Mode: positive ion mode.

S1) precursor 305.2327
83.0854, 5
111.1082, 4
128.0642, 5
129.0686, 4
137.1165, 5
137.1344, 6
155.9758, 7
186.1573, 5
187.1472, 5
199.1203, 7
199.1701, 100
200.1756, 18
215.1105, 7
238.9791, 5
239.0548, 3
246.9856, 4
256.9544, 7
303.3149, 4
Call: Ion C16H33O5+, likely [M+H]+ of C16H32O5; structure open. A better scan would help confirm this. RT = 5.5 min.
Peak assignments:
83.0854 = C6H11+
187.1472 = C14H19+
199.1701 = C12H23O2+
Chance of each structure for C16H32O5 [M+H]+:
2-[2-(2-hydroxyethoxy)ethoxy]ethyl decanoate, CCCCCCCCCC(=O)OCCOCCOCCO 46%
other 54%

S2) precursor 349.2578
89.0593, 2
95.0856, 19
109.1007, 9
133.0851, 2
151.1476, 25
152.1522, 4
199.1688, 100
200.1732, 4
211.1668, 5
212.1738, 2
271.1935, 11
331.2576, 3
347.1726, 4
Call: [M+H]+ of C18H36O6; best candidate, uncertain: 2-[2-[2-(2-hydroxyethoxy)ethoxy]ethoxy]ethyl decanoate, CCCCCCCCCC(=O)OCCOCCOCCOCCO. RT = 5.6 min.
Peak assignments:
95.0856 = C7H11+
109.1007 = C8H13+
151.1476 = C11H19+
199.1688 = C12H23O2+
Chance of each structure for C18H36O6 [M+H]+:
2-[2-[2-(2-hydroxyethoxy)ethoxy]ethoxy]ethyl decanoate, CCCCCCCCCC(=O)OCCOCCOCCOCCO 70%
other 30%

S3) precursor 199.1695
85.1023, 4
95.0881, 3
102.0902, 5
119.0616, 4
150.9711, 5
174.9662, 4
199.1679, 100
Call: Ion C12H23O2+, likely [M+H]+ of C12H22O2; structure open. RT = 5.6 min

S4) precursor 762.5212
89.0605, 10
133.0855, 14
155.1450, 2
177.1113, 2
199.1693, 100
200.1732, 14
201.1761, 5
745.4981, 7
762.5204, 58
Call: Likely CCCCCCCCCC(=O)OCCOCCOCCOCCOCCOCCOCCOCCOCCOCCOCCOCCOCCO (C36H72O15, [M+NH4]+). RT = 5.6 min.
Peak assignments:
89.0605 = C4H9O2+ from *CCOCCO
133.0855 = C6H13O3+ from *CCOCCOCCO
199.1693 = C12H23O2+ from *CCOC(=O)CCCCCCCCC
762.5204 = C36H76NO15+ (precursor)
Chance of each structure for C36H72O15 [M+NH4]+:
CCCCCCCCCC(=O)OCCOCCOCCOCCOCCOCCOCCOCCOCCOCCOCCOCCOCCO 72%
other 28%

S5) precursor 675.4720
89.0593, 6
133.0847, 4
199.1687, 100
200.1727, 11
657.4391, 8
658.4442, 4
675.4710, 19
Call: [M+NH4]+ of C32H64O13; best candidate, uncertain: CCCCCCCCCC(=O)OCCOCCOCCOCCOCCOCCOCCOCCOCCOCCOCCO. What was isolated is the M+1 isotope of that ion. RT = 5.6 min

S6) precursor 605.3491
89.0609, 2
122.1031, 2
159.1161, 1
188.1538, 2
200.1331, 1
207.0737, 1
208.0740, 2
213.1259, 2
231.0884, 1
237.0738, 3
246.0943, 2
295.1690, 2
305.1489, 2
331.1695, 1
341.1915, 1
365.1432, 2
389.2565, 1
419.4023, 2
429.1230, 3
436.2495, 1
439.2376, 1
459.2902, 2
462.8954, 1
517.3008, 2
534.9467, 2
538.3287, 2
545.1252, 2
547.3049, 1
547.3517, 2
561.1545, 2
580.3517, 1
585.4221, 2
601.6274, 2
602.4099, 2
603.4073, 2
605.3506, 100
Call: Composition C28H54NaO12+; not identified further. A better scan would help confirm this. RT = 5.6 min

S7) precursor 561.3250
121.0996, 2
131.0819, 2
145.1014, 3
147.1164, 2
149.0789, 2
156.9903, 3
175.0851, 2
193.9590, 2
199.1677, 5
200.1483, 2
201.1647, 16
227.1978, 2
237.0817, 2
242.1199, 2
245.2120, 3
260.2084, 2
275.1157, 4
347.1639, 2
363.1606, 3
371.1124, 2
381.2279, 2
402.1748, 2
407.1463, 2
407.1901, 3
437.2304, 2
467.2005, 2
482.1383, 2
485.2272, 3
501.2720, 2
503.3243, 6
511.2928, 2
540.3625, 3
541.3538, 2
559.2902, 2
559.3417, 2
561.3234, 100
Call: Best ion formula, uncertain: C26H50NaO11+. A better scan would help confirm this. RT = 5.6 min

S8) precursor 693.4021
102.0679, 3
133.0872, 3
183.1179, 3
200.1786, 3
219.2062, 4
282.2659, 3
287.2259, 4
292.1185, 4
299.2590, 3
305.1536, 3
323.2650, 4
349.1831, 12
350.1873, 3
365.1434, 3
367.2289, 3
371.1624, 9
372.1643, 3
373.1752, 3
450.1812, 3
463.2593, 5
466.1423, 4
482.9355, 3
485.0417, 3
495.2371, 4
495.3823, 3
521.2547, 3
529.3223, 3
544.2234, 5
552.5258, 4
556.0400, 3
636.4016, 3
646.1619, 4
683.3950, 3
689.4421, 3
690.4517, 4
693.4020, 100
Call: Best ion formula, uncertain: C32H62NaO14+. Another ion of the same compound would help confirm this. RT = 5.6 min

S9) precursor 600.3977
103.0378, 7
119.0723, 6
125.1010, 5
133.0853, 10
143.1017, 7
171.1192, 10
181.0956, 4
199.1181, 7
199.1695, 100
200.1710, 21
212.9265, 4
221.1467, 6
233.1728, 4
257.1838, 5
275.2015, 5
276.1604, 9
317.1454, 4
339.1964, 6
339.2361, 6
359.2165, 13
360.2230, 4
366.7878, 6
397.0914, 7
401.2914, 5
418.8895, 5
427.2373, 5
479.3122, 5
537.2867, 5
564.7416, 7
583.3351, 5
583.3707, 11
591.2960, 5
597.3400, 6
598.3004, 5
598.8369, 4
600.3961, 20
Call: [M+NH4]+ of C28H54O12; best candidate, uncertain: CCCCCCCCCC(=O)OCCOCCOCCOCCOCCOCCOCCOCCOCC(=O)O. A better scan would help confirm this. RT = 5.6 min.
Peak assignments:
103.0378 = C4H7O3+
133.0853 = C6H13O3+
199.1695 = C12H23O2+
233.1728 = C12H25O4+
275.2015 = C18H27O2+
276.1604 = C16H22NO3+
317.1454 = C11H25O10+
339.2361 = C16H35O7+
583.3707 = C28H55O12+ (loss of NH3)
600.3961 = C28H58NO12+ (precursor)
Chance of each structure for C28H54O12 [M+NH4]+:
CCCCCCCCCC(=O)OCCOCCOCCOCCOCCOCCOCCOCCOCC(=O)O 67%
other 33%

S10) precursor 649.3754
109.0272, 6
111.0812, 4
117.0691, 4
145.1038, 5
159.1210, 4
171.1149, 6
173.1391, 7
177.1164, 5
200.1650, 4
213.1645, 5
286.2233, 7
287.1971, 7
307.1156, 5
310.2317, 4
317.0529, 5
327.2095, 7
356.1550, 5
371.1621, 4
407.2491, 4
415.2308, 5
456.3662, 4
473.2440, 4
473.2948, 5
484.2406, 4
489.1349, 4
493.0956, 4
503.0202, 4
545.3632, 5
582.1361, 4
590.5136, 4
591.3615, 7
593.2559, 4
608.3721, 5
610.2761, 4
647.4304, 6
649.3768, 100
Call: Best ion formula, uncertain: C30H58NaO13+. A better scan would help confirm this. RT = 5.7 min

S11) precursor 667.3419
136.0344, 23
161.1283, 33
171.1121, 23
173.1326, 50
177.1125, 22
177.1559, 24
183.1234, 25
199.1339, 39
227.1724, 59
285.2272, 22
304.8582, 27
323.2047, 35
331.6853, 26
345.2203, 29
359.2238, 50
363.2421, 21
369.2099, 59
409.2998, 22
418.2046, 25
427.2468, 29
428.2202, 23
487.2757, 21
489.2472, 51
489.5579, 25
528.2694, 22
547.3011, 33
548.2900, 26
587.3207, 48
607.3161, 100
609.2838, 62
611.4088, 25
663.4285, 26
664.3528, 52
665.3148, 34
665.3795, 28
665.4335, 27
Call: Mass differences fit C6H12O6 to 487.2757. Fragments with one fitting formula: 173.1326 C13H17+. RT = 5.7 min

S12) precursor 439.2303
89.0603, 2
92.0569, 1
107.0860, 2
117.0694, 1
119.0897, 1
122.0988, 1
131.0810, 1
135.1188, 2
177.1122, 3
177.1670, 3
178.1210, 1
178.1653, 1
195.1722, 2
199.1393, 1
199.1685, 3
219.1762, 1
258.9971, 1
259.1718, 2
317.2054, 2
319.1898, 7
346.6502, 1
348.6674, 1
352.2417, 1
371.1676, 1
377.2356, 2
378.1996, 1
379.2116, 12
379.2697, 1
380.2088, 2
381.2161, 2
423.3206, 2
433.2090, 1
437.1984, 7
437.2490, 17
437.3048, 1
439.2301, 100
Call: Best ion formula, uncertain: C21H36NaO8+. A better scan would help confirm this. RT = 5.7 min

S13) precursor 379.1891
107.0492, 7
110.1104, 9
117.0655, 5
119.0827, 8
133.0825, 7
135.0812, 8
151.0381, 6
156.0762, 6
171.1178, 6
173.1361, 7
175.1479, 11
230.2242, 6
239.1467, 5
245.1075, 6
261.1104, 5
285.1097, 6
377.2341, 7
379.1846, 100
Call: Best ion formula, uncertain: C22H28NaO4+. A better scan would help confirm this. RT = 5.7 min

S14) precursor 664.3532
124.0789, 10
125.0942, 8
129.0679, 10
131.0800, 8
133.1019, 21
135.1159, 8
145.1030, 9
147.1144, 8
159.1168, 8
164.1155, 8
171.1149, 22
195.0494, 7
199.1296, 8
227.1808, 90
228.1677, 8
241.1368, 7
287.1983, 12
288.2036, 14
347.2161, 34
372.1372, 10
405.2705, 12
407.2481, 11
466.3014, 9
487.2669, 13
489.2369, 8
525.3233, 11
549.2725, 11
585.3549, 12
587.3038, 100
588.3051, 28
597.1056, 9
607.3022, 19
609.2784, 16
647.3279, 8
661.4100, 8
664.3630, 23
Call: Best ion formula, uncertain: C31H54NO14+. Another ion of the same compound would help confirm this. RT = 5.8 min

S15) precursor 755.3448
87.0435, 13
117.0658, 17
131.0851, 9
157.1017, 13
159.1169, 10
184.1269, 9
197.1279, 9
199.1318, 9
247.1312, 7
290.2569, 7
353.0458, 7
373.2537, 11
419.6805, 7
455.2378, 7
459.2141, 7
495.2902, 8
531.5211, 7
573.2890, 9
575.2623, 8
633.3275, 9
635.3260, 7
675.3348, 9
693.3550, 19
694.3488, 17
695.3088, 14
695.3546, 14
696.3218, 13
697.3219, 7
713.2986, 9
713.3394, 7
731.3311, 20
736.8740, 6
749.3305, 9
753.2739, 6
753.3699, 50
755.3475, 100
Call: Best ion formula, uncertain: C35H56NaO16+. Another ion of the same compound would help confirm this. RT = 5.8 min

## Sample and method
Source: Homo sapiens
Acquired on: maXis
Study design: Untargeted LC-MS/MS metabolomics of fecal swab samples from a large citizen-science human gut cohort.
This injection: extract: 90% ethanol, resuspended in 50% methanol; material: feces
Data set: AmericanGut3K dataset
Accession: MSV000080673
